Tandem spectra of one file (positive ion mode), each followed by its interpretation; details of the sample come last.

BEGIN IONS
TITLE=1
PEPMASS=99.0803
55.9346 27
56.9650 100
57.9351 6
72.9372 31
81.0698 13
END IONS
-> Ion C6H11O+, likely [M+H]+ of C6H10O; structure open. Much of the strong signal is not assigned to this ion. Retention time: 6.3 min.

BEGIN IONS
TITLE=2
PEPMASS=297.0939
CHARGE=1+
56.9650 20
84.9596 14
102.9701 4
191.0311 13 C8H8NaO4+
192.0389 9 C8H9NaO4+•
223.0574 89 C9H12NaO5+ (loss of C3H6O2)
224.0608 8
297.0942 100 C12H18NaO7+ (precursor)
END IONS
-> Tentative composition C12H18NaO7+. Retention time: 6.3 min.

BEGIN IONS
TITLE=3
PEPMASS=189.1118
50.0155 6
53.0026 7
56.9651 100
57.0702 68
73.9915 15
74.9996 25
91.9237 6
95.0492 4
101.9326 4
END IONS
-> Tentative composition C9H17O4+. Much of the strong signal is not assigned to this ion. Retention time: 7.0 min.

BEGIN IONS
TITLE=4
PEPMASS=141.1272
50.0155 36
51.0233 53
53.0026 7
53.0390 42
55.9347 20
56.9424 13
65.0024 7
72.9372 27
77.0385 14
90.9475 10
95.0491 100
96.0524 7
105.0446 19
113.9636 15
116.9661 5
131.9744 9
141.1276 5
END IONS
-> Tentative composition C9H17O+. Much of the strong signal is not assigned to this ion. Retention time: 7.0 min.

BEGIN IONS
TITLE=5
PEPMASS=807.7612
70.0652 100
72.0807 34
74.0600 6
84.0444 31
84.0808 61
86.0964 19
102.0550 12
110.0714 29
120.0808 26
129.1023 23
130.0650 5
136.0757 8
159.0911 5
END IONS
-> Small ions: 136.0757 C8H10NO+, 130.0650 C9H8N+, 129.1023 C6H13N2O+, 120.0808 C8H10N+, 102.0550 C4H8NO2+, 86.0964 C5H12N+, 84.0808 C5H10N+, 84.0444 C4H6NO+, 74.0600 C3H8NO+, 72.0807 C4H10N+, 70.0652 C4H8N+. Commonly read as 120.0808 (phenylalanine immonium), 86.0964 (leucine or isoleucine immonium), 84.0808 (lysine or pipecolate immonium), though other structures fit. Retention time: 7.6 min.

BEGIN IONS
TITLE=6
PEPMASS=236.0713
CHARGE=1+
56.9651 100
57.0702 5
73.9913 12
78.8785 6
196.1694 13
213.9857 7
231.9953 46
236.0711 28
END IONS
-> Likely calcium adduct ion: CaC12H15NNa+. Retention time: 7.7 min.

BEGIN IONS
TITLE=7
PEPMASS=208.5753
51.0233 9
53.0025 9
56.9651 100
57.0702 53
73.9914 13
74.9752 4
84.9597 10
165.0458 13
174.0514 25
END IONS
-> Not annotated. Retention time: 7.8 min.

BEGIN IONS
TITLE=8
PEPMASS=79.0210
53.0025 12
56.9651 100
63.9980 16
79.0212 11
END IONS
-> Ion formula C2H7OS+; adduct and structure open. Much of the strong signal is not assigned to this ion. Retention time: 7.8 min.

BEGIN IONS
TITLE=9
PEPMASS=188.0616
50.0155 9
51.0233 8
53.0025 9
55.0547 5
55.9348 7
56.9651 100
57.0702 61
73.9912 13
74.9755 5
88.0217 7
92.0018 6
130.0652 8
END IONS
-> Unknown. Retention time: 8.1 min.

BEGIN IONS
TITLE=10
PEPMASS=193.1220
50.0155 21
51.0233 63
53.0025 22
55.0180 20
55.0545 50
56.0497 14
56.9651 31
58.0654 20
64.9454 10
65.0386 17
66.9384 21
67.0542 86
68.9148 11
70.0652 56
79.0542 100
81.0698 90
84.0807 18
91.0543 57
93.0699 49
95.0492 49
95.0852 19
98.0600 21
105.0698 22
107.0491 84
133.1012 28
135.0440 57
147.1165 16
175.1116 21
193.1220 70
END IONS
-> Precursor loses H2O to 175.1116, CH2O2 to 147.1165, C2H4O2 to 133.1012. Small ions: 147.1165 C11H15+, 133.1012 C10H13+, 107.0491 C7H7O+, 105.0698 C8H9+, 95.0852 C7H11+, 95.0492 C6H7O+, 93.0699 C7H9+, 91.0543 C7H7+, 84.0807 C5H10N+, 81.0698 C6H9+, 79.0542 C6H7+, 70.0652 C4H8N+, 67.0542 C5H7+, 65.0386 C5H5+, 58.0654 C3H8N+, 56.0497 C3H6N+, 55.0545 C4H7+, 55.0180 C3H3O+, 51.0233 C4H3+. Commonly read as 91.0543 (benzyl or tropylium), 84.0807 (lysine or pipecolate immonium), 70.0652 (proline immonium), though other structures fit. Retention time: 8.7 min.

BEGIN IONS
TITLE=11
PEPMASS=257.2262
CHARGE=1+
50.0156 6 C4H2+•
51.0234 22 C4H3+
53.0388 9 C4H5+
55.0546 7 C4H7+
56.9650 24
67.0544 25 C5H7+
70.9597 6
81.0699 10 C6H9+
91.0545 8 C7H7+
95.0491 26
95.0855 25 C7H11+
96.0527 7
105.0696 8 C8H9+
109.1013 10 C8H13+
118.0231 6
121.1015 6 C9H13+
133.1009 7 C10H13+
147.1165 11 C11H15+
161.1327 10 C12H17+ (loss of C7H12)
203.7929 6
209.0240 6
234.9514 9
257.2269 100 C19H29+ (precursor)
END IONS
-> Ion formula C19H29+; adduct and structure open. Retention time: 8.8 min.
Chance of each structure: Androstane-3,17-diol, CC12CCC3C(CCC4CC(O)CCC43C)C1CCC2O as [M+H-2H2O]+ 20%; CC12C=CCC1C1CC=C3CCCCC3(C)C1CC2 as [M+H]+ 12%; Androstenol, CC12C=CCC1C1CCC3CC(O)CCC3(C)C1CC2 as [M+H-H2O]+ 9%; CC12CCCC=C1CCC1C2CCC2(C)C(O)CCC12 as [M+H-H2O]+ 6%; CC12CCCC1C1C(O)C=C3CCCCC3(C)C1CC2 as [M+H-H2O]+ 5%; other 48%

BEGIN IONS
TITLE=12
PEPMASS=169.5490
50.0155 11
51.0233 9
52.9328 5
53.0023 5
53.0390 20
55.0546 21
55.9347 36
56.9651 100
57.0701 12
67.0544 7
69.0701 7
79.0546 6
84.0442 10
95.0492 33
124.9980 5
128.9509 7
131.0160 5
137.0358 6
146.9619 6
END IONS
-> Unknown. Retention time: 9.0 min.

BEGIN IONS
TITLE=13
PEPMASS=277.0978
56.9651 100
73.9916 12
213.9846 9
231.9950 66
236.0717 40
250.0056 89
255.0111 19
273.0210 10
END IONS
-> Likely calcium adduct ion: CaC14H18N2Na+. Retention time: 9.3 min.

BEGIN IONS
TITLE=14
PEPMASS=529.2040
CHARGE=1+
227.2711 6
273.0171 6
282.7427 5
307.1672 11 C19H24NaO2+
353.1722 37 C20H26NaO4+
440.6649 7
529.2036 100 C26H34NaO10+ (precursor)
END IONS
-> Tentative composition C26H34NaO10+. Retention time: 9.6 min.

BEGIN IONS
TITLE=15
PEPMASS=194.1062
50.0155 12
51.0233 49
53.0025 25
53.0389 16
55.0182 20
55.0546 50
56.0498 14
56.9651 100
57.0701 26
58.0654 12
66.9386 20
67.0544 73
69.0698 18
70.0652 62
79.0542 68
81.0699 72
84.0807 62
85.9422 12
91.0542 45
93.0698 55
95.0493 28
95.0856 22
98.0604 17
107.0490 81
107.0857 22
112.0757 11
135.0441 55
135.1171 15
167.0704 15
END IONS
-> Small ions: 84.0807 C5H10N+, 70.0652 C4H8N+, 69.0698 C5H9+, 58.0654 C3H8N+, 57.0701 C4H9+, 56.0498 C3H6N+, 55.0546 C4H7+. Commonly read as 84.0807 (lysine or pipecolate immonium), 70.0652 (proline immonium), though other structures fit. Retention time: 9.7 min.

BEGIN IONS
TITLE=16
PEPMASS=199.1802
50.0155 14 C4H2+•
51.0233 16 C4H3+
53.0026 18 C3HO+
53.0389 16 C4H5+
55.0181 8 C3H3O+
55.0545 100 C4H7+
55.9347 30
56.0579 6
56.9651 16
57.0702 32 C4H9+
67.0543 8 C5H7+
69.0699 56 C5H9+
70.0648 5 C4H8N+
71.0855 8 C5H11+
72.0446 4 C3H6NO+
72.9372 6
74.0965 29 C4H12N+
79.0543 7 C6H7+
81.0700 6 C6H9+
83.0855 33 C6H11+
86.0963 35 C5H12N+
91.0547 6 C7H7+
93.0699 5 C7H9+
95.0492 36 C6H7O+
97.0076 25
100.0756 5 C5H10NO+ (loss of C6H13N)
112.0757 6 C6H10NO+ (loss of C5H13N)
125.0026 16
141.0004 28
149.0444 4
158.0029 4
158.0271 6
161.9592 4
END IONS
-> Ion C11H23N2O+, likely [M+H]+ of C11H22N2O; structure open. Retention time: 9.8 min.

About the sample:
Organism: Homo sapiens
Mass spectrometer: Q Exactive
Study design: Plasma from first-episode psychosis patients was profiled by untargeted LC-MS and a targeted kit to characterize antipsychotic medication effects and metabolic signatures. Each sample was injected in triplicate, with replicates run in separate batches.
Run details: clinical group: first episode psychosis; material: plasma
Study: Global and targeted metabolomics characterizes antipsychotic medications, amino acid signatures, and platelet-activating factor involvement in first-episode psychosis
